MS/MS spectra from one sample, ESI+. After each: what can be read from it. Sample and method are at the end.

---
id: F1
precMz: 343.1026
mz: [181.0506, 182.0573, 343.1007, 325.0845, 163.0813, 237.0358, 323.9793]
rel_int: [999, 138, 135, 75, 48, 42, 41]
label: ["C9H9O4+", null, "precursor", null, null, null, null]
Assignment: Tentative composition C15H19O9+. It comes off at 143 s.

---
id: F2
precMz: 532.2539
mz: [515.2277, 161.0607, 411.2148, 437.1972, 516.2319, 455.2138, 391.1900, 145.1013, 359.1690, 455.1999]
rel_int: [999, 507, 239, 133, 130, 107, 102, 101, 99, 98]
label: ["C28H35O9+ loss of NH3", "C10H9O2+", "C25H31O5+", "C26H29O6+ loss of C2H9NO3", null, null, "C25H27O4+", "C11H13+", "C17H27O8+", null]
Assignment: Tentative composition C28H38NO9+. It comes off at 318 s.
Structure candidates for C28H34O9 [M+NH4]+, most likely first: 0.10 CC(=O)OC1CC2C(C)(C)OC3CC(=O)OCC32C2CCC3(C)C(c4ccoc4)OC(=O)C4OC43C12C; 0.90 none of these

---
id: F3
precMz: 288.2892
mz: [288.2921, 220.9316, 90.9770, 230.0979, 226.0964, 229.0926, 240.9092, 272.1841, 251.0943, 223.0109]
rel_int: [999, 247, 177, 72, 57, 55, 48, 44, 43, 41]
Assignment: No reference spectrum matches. Formula: undetermined. It comes off at 349 s.

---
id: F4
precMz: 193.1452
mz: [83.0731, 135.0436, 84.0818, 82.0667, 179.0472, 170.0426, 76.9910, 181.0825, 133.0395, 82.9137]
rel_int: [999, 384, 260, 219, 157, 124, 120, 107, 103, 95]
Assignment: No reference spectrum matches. Formula: undetermined. Small ions: 84.0818 C5H10N+. Often a marker: 84.0818 (lysine or pipecolate immonium); isomers are possible. It comes off at 307 s.

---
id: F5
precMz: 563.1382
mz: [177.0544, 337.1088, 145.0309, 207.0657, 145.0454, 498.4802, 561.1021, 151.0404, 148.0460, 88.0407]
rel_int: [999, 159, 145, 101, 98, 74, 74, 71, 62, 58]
label: ["C10H9O3+", "C20H17O5+", null, "C11H11O4+", null, null, null, null, null, null]
Assignment: Tentative composition C26H27O14+. A better scan would help confirm this. It comes off at 182 s.

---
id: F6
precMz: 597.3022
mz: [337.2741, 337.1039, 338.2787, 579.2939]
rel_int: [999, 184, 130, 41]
label: ["C21H37O3+", "C13H22O8P+", null, "C27H48O11P+ loss of H2O"]
Assignment: Tentatively the lipid LPI 18:2 (C27H49O12P, [M+H]+). It comes off at 394 s.

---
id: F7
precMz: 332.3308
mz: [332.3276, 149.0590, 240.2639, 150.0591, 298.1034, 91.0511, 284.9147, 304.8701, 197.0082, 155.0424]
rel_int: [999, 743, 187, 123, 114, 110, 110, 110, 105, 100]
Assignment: Tentative composition C23H42N+. Much of the strong signal is not assigned to this ion. It comes off at 479 s.

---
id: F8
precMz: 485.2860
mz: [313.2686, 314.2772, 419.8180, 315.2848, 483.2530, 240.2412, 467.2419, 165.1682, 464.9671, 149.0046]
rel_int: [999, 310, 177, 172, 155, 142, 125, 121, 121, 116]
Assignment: Tentative composition C22H46O9P+. A better scan would help confirm this. It comes off at 442 s.

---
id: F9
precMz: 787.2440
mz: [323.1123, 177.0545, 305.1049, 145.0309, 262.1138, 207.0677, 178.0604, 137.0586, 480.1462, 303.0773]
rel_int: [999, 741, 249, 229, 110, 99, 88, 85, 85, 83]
label: ["C16H19O7+", "C10H9O3+", "C9H21O11+", null, null, null, null, "C8H9O2+", null, null]
Assignment: C38H43O18+; most likely C38H42O18 as [M+H]+. No structure assigned. A better scan would help confirm this. It comes off at 244 s.

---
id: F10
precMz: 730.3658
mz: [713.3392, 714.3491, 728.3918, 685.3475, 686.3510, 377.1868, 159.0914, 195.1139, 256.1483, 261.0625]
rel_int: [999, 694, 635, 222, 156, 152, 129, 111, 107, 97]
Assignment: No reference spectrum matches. Formula: undetermined. Neutral losses: NH3 to 713.3392, CH3NO to 685.3475. It comes off at 238 s.

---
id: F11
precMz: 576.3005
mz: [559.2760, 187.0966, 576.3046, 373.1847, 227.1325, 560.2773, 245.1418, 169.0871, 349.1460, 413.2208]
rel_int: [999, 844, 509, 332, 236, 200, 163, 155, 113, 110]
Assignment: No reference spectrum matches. Candidate ion formulas, none certain: C31H46NO7S+ (72% of fragment height). Neutral losses: NH3 to 559.2760. It comes off at 402 s.

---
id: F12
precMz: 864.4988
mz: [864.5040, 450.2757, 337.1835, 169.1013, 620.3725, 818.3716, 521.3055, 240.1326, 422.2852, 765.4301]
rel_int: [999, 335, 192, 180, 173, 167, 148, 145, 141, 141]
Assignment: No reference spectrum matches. Formula: undetermined. Small ions: 169.1013 C13H13+. It comes off at 283 s.

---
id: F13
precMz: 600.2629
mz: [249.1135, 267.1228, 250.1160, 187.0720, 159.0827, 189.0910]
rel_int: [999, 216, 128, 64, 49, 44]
label: ["C14H17O4+", "C14H19O5+", null, null, null, "C12H13O2+"]
Assignment: [M+NH4]+ of C28H38O13; a weak lead is Lyoniresinol 9'-glucoside, COc1cc(C2c3c(cc(OC)c(O)c3OC)CC(CO)C2COC2OC(CO)C(O)C(O)C2O)cc(OC)c1O or something close to it. Class: Lignan glycosides. It comes off at 134 s.
Structure candidates for C28H38O13 [M+NH4]+, most likely first: 0.55 Lyoniresinol 9'-glucoside, COc1cc(C2c3c(cc(OC)c(O)c3OC)CC(CO)C2COC2OC(CO)C(O)C(O)C2O)cc(OC)c1O; 0.17 Lyoniresinol 9-glucoside, COc1cc(C2c3c(cc(OC)c(O)c3OC)CC(COC3OC(CO)C(O)C(O)C3O)C2CO)cc(OC)c1O; 0.28 none of these

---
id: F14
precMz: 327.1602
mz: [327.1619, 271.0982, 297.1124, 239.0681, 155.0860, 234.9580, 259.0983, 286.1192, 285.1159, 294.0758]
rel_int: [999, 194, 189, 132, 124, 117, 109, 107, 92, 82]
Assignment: Tentative composition C20H23O4+. It comes off at 510 s.

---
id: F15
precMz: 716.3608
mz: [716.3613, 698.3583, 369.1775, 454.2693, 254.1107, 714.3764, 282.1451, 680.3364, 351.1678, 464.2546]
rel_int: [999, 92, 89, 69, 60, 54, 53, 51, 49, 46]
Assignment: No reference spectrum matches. Formula: undetermined. Neutral losses: 2 H2O to 680.3364. It comes off at 216 s.

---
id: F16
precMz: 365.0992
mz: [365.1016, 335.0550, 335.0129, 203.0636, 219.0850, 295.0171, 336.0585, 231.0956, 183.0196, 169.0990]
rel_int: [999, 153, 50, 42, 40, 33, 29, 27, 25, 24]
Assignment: Tentative composition C19H18NaO6+. It comes off at 317 s.

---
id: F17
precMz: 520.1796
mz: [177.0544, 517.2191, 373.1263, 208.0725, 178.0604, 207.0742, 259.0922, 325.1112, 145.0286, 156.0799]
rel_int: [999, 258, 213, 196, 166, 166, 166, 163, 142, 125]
label: ["C10H9O3+", null, "C20H21O7+", null, null, null, null, "C12H21O10+", "C9H5O2+", "C11H10N+"]
Assignment: C25H30NO11+; most likely C25H29NO11 as [M+H]+. No structure assigned. Class: Carboxylic acids and derivatives. A better scan would help confirm this. It comes off at 135 s.
Structure candidates for C25H29NO11 [M+H]+, most likely first: 0.19 COc1cc(C(O)C(CO)Oc2ccc(C=CC(=O)NC(CCC(=O)O)C(=O)O)cc2OC)ccc1O (in silico); 0.81 none of these

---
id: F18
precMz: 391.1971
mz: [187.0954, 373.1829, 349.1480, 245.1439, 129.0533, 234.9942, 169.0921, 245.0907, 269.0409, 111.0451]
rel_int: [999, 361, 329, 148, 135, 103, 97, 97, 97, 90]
label: ["C9H15O4+", "C18H29O8+ loss of H2O", "C15H25O9+ loss of C3H6", null, "C6H9O3+", null, null, null, null, "C6H7O2+"]
Assignment: C18H31O9+; most likely C18H30O9 as [M+H]+. No structure assigned. A better scan would help confirm this. It comes off at 228 s.
Structure candidates for C18H30O9 [M+H]+, most likely first: 0.15 CC(COC(=O)CCCCC(=O)O)OCC(C)OC(=O)CCCCC(=O)O; 0.05 O=C(O)CCCCC(=O)OCCCOCCCOC(=O)CCCCC(=O)O (in silico); 0.03 CC(COCC(C)OC(=O)CCCCC(=O)O)OC(=O)CCCCC(=O)O (in silico); 0.77 none of these

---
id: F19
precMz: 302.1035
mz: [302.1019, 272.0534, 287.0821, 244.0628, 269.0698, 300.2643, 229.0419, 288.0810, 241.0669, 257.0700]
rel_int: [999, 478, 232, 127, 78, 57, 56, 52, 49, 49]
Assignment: C16H16NO5+; most likely C16H15NO5 as [M+H]+. No structure assigned. It comes off at 297 s.

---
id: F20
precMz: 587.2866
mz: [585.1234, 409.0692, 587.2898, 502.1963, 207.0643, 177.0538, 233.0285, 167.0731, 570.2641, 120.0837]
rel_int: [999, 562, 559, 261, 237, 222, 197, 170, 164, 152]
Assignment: Tentative composition C33H39N4O6+. A better scan would help confirm this. It comes off at 181 s.

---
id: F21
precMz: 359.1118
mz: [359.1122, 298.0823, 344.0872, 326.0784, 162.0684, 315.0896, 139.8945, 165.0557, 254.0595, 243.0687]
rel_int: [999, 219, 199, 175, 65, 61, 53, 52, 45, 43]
label: ["precursor", null, null, null, null, null, null, "C9H9O3+", null, null]
Assignment: C19H19O7+; most likely C19H18O7 as [M+H]+. No structure assigned. Class: Flavonoids. It comes off at 338 s.

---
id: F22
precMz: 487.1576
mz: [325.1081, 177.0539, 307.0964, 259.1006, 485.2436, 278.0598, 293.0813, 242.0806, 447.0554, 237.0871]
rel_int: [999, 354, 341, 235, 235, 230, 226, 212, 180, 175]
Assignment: The ion is C25H27O10+. A better scan would help confirm this. It comes off at 212 s.

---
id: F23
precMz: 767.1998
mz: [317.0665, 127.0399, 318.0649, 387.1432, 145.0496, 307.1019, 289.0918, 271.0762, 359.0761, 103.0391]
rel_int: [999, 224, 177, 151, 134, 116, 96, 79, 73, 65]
label: ["C16H13O7+", "C6H7O3+", null, "C21H23O7+", "C6H9O4+", "C12H19O9+", "C12H17O8+", "C19H11O2+", "C18H15O8+", "C4H7O3+"]
Assignment: C34H39O20+; most likely C34H38O20 as [M+H]+. No structure assigned. It comes off at 198 s.
Structure candidates for C34H38O20 [M+H]+, most likely first: 0.11 COc1cc(-c2oc3cc(O)cc(O)c3c(=O)c2OC2OC(COC(=O)CC(C)(O)CC(=O)O)C(O)C(O)C2OC2OC(C)C(=O)C(O)C2O)ccc1O (in silico); 0.89 none of these

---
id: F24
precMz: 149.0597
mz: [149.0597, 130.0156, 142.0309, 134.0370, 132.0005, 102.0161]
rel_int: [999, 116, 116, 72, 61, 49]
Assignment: Tentative composition C9H9O2+. It comes off at 193 s.

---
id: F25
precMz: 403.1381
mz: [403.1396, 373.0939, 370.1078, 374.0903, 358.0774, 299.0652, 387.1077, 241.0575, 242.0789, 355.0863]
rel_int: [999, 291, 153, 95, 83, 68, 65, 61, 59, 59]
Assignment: Tentative composition C21H23O8+. It comes off at 305 s.

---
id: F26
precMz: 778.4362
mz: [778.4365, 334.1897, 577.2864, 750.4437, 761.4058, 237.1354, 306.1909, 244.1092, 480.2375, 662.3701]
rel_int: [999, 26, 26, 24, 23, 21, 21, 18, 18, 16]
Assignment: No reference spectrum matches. Formula: undetermined. Neutral losses: NH3 to 761.4058, CO to 750.4437. It comes off at 179 s.

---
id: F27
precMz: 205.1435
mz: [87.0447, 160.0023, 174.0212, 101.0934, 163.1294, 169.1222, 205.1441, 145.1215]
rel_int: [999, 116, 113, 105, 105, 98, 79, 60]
label: ["C4H7O2+", null, null, null, null, "C10H17O2+ loss of 2 H2O", "precursor", "C8H17O2+ loss of C2H4O2"]
Assignment: C10H21O4+; most likely C10H20O4 as [M+H]+. No structure assigned. It comes off at 239 s.

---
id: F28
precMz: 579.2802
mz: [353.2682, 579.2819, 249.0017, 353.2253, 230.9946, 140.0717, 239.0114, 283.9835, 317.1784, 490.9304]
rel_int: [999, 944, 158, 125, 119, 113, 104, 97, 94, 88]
label: [null, "precursor", null, null, null, null, null, null, "C16H29O4S+", null]
Assignment: Tentatively the lipid SQMG 16:0 (C25H48O11S, [M+Na]+). It comes off at 440 s.

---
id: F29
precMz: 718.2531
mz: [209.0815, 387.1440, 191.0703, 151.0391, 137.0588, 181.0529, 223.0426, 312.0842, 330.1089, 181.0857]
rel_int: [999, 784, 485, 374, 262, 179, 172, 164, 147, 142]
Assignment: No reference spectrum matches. Candidate ion formulas, none certain: C31H44NO18+ (93% of fragment height); C29H45NNaO18+ (93% of fragment height). It comes off at 191 s.

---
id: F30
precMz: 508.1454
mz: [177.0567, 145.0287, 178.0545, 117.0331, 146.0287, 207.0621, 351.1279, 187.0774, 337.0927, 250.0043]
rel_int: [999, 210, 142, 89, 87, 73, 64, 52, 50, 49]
label: [null, "C9H5O2+", null, "C8H5O+", null, null, null, null, "C16H17O8+", "C3H8NO12+"]
Assignment: Tentative composition C23H26NO12+. It comes off at 193 s.

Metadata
Organism: Citrus sinensis
MS platform: maXis 4G
Preparation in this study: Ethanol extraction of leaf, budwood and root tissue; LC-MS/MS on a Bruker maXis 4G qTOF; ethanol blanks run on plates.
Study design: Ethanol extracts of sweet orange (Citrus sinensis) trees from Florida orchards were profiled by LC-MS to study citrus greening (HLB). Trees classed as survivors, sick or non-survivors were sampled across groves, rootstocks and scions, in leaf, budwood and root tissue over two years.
This injection: health: Sick; setting: orchard grove; material: Budwood; disease rating: 3; strain: Hamlin scion; genotype: rootstock Swingle; extract: ethanol
Data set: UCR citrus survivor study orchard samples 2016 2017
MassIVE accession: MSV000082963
